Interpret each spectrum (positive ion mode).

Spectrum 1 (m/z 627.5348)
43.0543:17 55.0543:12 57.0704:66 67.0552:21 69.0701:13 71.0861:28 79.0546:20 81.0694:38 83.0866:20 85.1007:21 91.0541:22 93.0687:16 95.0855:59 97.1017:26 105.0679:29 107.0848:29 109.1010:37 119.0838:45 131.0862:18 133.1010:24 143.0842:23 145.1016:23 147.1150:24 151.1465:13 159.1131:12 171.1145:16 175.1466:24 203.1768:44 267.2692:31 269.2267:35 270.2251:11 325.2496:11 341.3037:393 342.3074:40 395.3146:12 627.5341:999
Tentative composition C41H71O4+. RT 41.3 min.
Assigned peaks: m/z 43.0543 C3H7+; m/z 57.0704 C4H9+; m/z 71.0861 C5H11+; m/z 79.0546 C6H7+; m/z 81.0694 C6H9+; m/z 85.1007 C6H13+; m/z 91.0541 C7H7+; m/z 93.0687 C7H9+; m/z 95.0855 C7H11+; m/z 97.1017 C7H13+; m/z 107.0848 C8H11+; m/z 109.1010 C8H13+; m/z 131.0862 C10H11+; m/z 133.1010 C10H13+; m/z 145.1016 C11H13+; m/z 267.2692 C18H35O+; m/z 269.2267 C20H29+; m/z 341.3037 C21H41O3+; m/z 627.5341 C41H71O4+ (precursor)

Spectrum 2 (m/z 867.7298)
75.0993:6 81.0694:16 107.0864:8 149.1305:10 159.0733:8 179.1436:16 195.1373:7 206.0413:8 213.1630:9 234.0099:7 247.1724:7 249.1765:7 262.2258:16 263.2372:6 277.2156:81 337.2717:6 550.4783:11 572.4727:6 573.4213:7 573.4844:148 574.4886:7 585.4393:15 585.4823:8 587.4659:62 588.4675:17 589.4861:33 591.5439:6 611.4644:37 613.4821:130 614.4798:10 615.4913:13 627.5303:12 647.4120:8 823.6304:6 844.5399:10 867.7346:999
Low-mass fragments fit 107.0864 C8H11+, 81.0694 C6H9+. RT 41.7 min.

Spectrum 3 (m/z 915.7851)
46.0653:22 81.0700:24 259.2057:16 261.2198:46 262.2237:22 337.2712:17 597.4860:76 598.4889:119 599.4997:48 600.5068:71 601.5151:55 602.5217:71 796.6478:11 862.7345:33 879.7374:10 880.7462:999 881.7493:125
Tentative composition C57H104NO7+. RT 42.0 min.

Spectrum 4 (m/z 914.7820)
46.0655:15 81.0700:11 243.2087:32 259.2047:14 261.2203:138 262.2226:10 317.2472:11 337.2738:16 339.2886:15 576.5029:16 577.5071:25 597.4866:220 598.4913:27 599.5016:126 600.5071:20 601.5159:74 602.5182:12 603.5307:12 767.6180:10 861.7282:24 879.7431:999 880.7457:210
Tentative composition C57H104NO7+. RT 41.4 min.
Assigned peaks: m/z 261.2203 C18H29O+; m/z 597.4866 C39H65O4+; m/z 599.5016 C39H67O4+; m/z 601.5159 C39H69O4+; m/z 879.7431 C57H99O6+

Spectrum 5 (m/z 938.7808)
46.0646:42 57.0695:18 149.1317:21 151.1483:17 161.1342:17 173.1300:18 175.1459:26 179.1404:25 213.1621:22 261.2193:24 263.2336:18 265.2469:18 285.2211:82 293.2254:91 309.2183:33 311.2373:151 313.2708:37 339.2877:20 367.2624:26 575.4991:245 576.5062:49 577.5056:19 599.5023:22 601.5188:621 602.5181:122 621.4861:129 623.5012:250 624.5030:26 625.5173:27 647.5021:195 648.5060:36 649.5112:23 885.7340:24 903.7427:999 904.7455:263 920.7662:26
Tentative composition C59H104NO7+. RT 42.4 min.
Assigned peaks: m/z 285.2211 C20H29O+; m/z 293.2254 C22H29+; m/z 311.2373 C22H31O+; m/z 575.4991 C37H67O4+; m/z 601.5188 C39H69O4+; m/z 621.4861 C41H65O4+; m/z 623.5012 C41H67O4+; m/z 903.7427 C59H99O6+

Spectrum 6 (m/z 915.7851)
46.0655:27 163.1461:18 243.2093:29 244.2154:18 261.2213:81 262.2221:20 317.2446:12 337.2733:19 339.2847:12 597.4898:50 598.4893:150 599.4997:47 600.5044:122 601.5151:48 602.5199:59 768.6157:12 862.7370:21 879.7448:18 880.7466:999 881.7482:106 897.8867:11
Tentative composition C57H104NO7+. RT 41.4 min.

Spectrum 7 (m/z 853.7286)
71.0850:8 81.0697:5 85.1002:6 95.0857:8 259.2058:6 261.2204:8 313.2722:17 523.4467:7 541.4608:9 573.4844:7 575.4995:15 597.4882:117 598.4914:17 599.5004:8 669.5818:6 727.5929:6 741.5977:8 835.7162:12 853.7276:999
Losses from the precursor: H2O to 835.7162. Low-mass fragments fit 95.0857 C7H11+, 71.0850 C5H11+. RT 41.1 min.

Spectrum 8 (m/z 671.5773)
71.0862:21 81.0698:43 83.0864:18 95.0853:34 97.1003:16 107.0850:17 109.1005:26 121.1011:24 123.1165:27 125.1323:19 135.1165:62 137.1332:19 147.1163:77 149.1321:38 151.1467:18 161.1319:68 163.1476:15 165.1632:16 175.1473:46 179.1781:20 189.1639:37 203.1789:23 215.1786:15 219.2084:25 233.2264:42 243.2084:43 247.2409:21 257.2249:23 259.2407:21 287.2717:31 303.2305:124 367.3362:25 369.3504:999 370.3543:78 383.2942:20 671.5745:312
Tentative formulas, best first: C47H75O2+, score 0.46. Low-mass fragments fit 161.1319 C12H17+, 147.1163 C11H15+, 135.1165 C10H15+. RT 42.3 min.

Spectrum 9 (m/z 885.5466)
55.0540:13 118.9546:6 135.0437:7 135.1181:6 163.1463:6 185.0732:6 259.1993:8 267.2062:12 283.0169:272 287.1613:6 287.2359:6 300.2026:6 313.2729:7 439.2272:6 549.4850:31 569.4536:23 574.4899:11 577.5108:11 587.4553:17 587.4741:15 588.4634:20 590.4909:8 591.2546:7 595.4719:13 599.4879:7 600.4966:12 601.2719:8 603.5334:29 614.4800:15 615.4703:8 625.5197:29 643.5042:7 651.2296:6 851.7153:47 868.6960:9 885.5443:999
C45H83NaO13P+; most likely C45H83O13P as [M+Na]+. No structure assigned. Likely class: Glycerophospholipids. RT 40.9 min.
Assigned peaks: m/z 55.0540 C4H7+; m/z 283.0169 C6H13NaO9P+; m/z 587.4741 C32H69NaO5P+; m/z 625.5197 C41H69O4+; m/z 885.5443 C45H83NaO13P+ (precursor)

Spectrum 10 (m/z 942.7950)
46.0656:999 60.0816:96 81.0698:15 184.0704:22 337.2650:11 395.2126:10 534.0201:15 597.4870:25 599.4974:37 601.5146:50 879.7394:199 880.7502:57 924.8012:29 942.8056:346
Low-mass fragments fit 60.0816 C3H10N+, 46.0656 C2H8N+. RT 41.8 min.

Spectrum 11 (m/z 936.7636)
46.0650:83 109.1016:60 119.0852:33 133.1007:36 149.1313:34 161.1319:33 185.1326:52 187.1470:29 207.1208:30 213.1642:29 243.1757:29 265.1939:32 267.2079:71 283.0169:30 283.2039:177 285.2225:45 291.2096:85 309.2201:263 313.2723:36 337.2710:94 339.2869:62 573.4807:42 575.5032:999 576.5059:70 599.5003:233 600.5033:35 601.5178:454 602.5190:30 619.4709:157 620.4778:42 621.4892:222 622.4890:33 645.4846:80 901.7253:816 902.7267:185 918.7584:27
Losses from the precursor: H2O + NH3 to 901.7253. Low-mass fragments fit 109.1016 C8H13+, 46.0650 C2H8N+. RT 41.2 min.

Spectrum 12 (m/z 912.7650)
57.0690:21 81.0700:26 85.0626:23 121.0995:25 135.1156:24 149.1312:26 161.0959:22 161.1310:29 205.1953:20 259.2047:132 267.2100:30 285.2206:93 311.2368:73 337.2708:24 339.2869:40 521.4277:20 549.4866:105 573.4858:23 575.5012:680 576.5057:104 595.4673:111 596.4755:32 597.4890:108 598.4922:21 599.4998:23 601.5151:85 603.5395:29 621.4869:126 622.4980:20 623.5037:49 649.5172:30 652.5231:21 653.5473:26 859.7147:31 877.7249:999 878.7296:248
Tentative composition C57H102NO7+. RT 41.3 min.
Assigned peaks: m/z 259.2047 C18H27O+; m/z 285.2206 C20H29O+; m/z 311.2368 C22H31O+; m/z 549.4866 C35H65O4+; m/z 575.5012 C37H67O4+; m/z 595.4673 C39H63O4+; m/z 597.4890 C39H65O4+; m/z 601.5151 C39H69O4+; m/z 623.5037 C41H67O4+; m/z 877.7249 C57H97O6+

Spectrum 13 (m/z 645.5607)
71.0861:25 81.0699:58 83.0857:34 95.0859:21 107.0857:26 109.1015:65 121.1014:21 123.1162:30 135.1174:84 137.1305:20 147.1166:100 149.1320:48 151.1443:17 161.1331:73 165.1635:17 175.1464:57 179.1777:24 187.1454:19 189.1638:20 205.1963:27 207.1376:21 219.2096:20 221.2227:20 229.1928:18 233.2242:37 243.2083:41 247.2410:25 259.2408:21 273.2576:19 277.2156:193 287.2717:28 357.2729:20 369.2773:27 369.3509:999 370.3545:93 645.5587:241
Tentatively the lipid CE 18:4 (C45H72O2, [M+H]+). RT 41.2 min.
Assigned peaks: m/z 81.0699 C6H9+; m/z 109.1015 C8H13+; m/z 135.1174 C10H15+; m/z 147.1166 C11H15+; m/z 149.1320 C11H17+; m/z 161.1331 C12H17+; m/z 277.2156 C18H29O2+; m/z 369.3509 C27H45+; m/z 645.5587 C45H73O2+ (precursor)

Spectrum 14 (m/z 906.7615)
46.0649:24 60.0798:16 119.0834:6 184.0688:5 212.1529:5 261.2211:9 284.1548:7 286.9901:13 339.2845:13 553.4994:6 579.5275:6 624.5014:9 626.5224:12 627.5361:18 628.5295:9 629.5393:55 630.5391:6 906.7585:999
Low-mass fragments fit 60.0798 C3H10N+, 46.0649 C2H8N+. RT 41.6 min.

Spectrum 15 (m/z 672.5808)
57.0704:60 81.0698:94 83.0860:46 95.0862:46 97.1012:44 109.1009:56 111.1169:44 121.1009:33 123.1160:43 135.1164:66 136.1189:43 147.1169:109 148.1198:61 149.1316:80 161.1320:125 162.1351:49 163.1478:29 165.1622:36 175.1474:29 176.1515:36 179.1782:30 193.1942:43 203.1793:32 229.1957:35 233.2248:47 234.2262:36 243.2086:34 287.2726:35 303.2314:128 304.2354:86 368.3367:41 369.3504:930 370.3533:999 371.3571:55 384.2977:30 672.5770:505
Low-mass fragments fit 161.1320 C12H17+, 149.1316 C11H17+, 147.1169 C11H15+, 135.1164 C10H15+, 109.1009 C8H13+, 81.0698 C6H9+, 57.0704 C4H9+. RT 42.3 min.

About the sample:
Organism: Homo sapiens
Mass spectrometer: 6545 Q-TOF LC/MS
Project: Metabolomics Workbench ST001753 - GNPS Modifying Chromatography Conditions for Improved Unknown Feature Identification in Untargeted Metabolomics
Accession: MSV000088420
